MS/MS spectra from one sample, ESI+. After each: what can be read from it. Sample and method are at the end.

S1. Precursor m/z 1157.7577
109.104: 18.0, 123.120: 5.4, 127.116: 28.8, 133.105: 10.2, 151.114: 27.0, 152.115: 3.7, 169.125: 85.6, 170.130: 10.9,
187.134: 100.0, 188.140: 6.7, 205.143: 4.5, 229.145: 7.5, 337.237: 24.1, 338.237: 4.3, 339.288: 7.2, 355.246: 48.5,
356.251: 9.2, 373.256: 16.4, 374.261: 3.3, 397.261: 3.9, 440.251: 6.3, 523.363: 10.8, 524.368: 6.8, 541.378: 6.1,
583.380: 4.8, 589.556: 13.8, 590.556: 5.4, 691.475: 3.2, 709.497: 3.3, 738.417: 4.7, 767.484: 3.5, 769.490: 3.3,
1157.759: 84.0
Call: Tentatively the lipid CL 50:0 (C59H114O17P2, [M+H]+). RT 8.1 min.

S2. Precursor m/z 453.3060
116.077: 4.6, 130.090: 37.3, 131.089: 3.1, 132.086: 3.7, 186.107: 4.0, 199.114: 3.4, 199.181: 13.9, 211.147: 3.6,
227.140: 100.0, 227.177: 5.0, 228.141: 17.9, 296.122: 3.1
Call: Tentative composition C23H41N4O5+. RT 3.3 min.
Peak assignments: m/z 227.177 C12H23N2O2+; m/z 227.140 C11H19N2O3+; m/z 199.181 C11H23N2O+

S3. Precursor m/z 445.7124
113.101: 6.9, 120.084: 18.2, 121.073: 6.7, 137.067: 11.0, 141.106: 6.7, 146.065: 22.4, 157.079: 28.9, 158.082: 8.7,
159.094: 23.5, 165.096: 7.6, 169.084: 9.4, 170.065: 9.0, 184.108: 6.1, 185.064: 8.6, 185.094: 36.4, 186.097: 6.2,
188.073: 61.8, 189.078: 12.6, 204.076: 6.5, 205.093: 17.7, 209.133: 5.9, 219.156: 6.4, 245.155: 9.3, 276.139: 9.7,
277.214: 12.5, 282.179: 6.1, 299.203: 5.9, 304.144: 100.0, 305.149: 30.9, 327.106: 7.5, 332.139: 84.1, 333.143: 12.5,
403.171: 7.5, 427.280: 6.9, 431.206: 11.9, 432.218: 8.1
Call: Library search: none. No confident formula. RT 4.1 min.

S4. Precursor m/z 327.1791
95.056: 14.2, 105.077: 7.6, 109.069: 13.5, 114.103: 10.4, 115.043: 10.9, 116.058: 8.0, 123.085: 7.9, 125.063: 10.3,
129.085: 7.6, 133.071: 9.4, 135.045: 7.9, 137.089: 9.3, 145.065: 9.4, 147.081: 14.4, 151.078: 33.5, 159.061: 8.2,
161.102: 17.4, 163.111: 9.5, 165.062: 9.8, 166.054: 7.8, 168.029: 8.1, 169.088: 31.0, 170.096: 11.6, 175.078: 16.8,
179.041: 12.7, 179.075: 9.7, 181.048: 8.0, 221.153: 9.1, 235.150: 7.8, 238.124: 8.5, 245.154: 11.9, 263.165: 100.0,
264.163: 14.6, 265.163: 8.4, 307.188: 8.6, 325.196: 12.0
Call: Tentative composition C17H27O6+. Some main peaks are unassigned, so the spectrum may be mixed. RT 4.1 min.

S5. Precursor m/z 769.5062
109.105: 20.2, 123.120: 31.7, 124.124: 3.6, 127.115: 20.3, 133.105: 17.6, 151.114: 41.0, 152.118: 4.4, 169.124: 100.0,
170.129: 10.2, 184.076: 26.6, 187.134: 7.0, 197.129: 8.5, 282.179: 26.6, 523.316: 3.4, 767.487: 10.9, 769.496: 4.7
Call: Tentative composition C42H73O12+. Some main peaks are unassigned, so the spectrum may be mixed. RT 7.3 min.

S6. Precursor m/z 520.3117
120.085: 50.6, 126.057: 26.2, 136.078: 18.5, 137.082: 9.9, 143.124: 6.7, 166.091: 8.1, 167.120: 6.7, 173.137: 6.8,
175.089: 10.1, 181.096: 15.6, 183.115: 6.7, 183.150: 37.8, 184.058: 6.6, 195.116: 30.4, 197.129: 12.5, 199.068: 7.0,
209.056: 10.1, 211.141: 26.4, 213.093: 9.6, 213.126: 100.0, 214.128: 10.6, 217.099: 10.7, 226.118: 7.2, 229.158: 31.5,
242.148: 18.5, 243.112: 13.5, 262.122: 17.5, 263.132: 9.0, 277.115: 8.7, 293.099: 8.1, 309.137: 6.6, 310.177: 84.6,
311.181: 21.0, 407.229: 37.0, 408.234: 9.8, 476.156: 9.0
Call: Likely formula C26H41N5O6 ([M+H]+, ion C26H42N5O6+). A better scan would help confirm this. RT 2.7 min.
Possible structures for C26H41N5O6 [M+H]+ (probability): CCC(C)C(N)C(=O)N1CCCC1C(=O)N1CCCC1C(=O)N1CCCC1C(=O)N1CCCC1C(=O)O (in silico) (11%); CC(C)CC(N)C(=O)N1CCCC1C(=O)N1CCCC1C(=O)N1CCCC1C(=O)N1CCCC1C(=O)O (in silico) (7%); none of these (82%)
Peak assignments: m/z 407.229 C20H31N4O5+ (C6H11NO lost); m/z 310.177 C15H24N3O4+; m/z 309.137 C16H21O6+; m/z 277.115 C9H17N4O6+; m/z 242.148 C6H20N5O5+; m/z 229.158 C11H21N2O3+; m/z 217.099 C12H13N2O2+; m/z 213.126 C13H15N3+•; m/z 213.093 C14H13O2+; m/z 211.141 C6H19N4O4+; m/z 209.056 C9H9N2O4+; m/z 197.129 C10H17N2O2+; m/z 184.058 C3H10N3O6+; m/z 183.150 C10H19N2O+; m/z 175.089 C10H11N2O+; m/z 167.120 C9H15N2O+

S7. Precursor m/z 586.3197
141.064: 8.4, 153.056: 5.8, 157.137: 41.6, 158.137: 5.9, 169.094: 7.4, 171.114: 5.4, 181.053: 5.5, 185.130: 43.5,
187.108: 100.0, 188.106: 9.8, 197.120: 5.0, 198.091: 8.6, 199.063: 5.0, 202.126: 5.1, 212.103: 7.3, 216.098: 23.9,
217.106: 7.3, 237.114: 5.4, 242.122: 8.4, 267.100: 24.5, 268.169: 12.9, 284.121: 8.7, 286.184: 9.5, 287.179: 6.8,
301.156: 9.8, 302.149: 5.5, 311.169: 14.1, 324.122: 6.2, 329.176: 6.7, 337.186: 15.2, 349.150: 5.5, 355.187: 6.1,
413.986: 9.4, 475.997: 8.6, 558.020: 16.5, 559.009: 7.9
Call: Likely formula C25H43N7O9 ([M+H]+, ion C25H44N7O9+). RT 2.2 min.
Peak assignments: m/z 329.176 C20H25O4+; m/z 311.169 C9H23N6O6+; m/z 301.156 C17H21N2O3+; m/z 217.106 C6H13N6O3+; m/z 212.103 C9H14N3O3+; m/z 187.108 C8H15N2O3+; m/z 185.130 C9H17N2O2+; m/z 171.114 C8H15N2O2+; m/z 153.056 C8H9O3+

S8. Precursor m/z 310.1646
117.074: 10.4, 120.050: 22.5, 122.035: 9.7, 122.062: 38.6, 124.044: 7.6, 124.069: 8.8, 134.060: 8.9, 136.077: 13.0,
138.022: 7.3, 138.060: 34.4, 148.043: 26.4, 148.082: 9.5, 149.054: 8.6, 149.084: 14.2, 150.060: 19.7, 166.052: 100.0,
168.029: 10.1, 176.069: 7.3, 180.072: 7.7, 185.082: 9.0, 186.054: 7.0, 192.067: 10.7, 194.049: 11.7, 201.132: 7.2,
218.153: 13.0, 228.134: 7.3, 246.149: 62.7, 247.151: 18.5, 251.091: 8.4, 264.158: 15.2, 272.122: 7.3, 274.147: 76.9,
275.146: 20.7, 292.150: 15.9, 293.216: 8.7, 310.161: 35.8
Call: Tentative composition C16H24NO5+. RT 4.2 min.
Peak assignments: m/z 274.147 C16H20NO3+ (2 H2O lost); m/z 251.091 C13H15O5+ (C3H9N lost); m/z 246.149 C15H20NO2+ (CH2O2 + H2O lost); m/z 192.067 C10H10NO3+ (C6H14O2 lost); m/z 185.082 C9H13O4+ (C7H11NO lost); m/z 168.029 C7H6NO4+ (C9H18O lost); m/z 166.052 C8H8NO3+ (C8H16O2 lost); m/z 149.084 C9H11NO+•; m/z 136.077 C8H10NO+ (C8H14O4 lost); m/z 134.060 C8H8NO+ (C8H16O4 lost); m/z 122.062 C7H8NO+ (C9H16O4 lost)

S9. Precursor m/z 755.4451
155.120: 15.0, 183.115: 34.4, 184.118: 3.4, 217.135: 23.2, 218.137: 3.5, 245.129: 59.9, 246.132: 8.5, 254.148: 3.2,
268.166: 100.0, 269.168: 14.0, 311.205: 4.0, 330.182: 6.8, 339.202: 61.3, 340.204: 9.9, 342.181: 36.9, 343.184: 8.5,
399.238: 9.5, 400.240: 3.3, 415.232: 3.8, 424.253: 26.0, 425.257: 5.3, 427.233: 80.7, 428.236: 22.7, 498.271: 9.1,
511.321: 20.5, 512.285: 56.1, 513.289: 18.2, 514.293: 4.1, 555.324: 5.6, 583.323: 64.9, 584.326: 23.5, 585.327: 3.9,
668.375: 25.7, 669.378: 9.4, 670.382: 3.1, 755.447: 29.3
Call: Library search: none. Candidate ion formulas, none certain: C42H63N2O10+, score 0.16. RT 5.4 min.

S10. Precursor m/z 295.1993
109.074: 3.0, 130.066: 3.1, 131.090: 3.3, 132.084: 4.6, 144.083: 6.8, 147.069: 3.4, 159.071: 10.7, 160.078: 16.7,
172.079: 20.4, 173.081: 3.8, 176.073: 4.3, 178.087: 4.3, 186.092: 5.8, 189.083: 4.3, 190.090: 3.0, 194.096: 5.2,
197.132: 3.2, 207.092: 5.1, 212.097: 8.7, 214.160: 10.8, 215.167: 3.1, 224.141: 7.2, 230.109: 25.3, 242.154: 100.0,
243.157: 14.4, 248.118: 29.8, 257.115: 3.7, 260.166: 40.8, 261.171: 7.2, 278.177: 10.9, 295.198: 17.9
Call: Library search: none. Candidate ion formulas, none certain: C16H27N2O3+, score 0.12. Neutral losses: H2O + NH3 to 260.166. RT 3.5 min.

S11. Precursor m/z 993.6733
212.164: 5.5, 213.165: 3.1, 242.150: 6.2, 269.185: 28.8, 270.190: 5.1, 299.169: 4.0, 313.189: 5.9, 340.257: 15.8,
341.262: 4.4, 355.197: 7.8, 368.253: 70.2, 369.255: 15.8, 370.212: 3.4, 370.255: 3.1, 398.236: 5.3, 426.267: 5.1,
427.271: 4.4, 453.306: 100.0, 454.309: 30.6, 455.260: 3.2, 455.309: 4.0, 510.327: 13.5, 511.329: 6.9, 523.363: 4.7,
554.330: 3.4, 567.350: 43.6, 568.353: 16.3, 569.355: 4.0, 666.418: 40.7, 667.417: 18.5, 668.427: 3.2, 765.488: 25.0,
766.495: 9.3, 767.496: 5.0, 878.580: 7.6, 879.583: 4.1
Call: Likely formula C49H88N10O11 ([M+H]+, ion C49H89N10O11+). RT 7.5 min.
Peak assignments: m/z 767.496 C38H67N6O10+

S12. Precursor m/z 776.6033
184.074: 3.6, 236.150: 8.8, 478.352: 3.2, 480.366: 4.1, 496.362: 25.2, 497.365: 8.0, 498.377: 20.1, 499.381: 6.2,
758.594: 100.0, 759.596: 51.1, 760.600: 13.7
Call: Likely formula C46H81NO8 ([M+H]+, ion C46H82NO8+). RT 8.5 min.
Peak assignments: m/z 758.594 C46H80NO7+ (H2O lost); m/z 496.362 C28H50NO6+; m/z 236.150 C10H22NO5+

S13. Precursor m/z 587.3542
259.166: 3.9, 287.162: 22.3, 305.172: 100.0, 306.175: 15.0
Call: Ion formula C32H52NaO8+; adduct and structure open. RT 4.3 min.

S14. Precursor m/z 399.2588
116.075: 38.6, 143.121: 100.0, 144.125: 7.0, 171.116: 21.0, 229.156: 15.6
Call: Likely formula C19H34N4O5 ([M+H]+, ion C19H35N4O5+). Some main peaks are unassigned, so the spectrum may be mixed. RT 3.2 min.

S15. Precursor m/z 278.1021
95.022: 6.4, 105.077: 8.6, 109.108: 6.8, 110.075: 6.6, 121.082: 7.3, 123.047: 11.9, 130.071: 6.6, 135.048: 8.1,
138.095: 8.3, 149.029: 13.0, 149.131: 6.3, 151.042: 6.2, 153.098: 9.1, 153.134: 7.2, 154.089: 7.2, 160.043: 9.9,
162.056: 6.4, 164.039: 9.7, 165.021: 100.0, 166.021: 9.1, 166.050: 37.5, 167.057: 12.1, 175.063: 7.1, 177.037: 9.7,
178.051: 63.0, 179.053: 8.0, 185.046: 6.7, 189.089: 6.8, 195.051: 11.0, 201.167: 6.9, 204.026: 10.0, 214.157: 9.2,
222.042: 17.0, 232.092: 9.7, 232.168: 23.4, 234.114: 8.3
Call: Likely formula C14H15NO5 ([M+H]+, ion C14H16NO5+). RT 3.7 min.
Peak assignments: m/z 234.114 C13H16NO3+ (CO2 lost); m/z 222.042 C10H8NO5+ (C4H8 lost); m/z 185.046 C8H9O5+ (C6H7N lost); m/z 178.051 C9H8NO3+ (C5H8O2 lost); m/z 167.057 C8H9NO3+•; m/z 166.050 C8H8NO3+ (C6H8O2 lost); m/z 162.056 C9H8NO2+ (C5H8O3 lost)

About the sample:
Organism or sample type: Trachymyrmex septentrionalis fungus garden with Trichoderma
Mass spectrometer: impact
This injection: material: fungus garden; treatment: Trichoderma sp. JKS1879; extract: dichloromethane-methanol 2:1
Data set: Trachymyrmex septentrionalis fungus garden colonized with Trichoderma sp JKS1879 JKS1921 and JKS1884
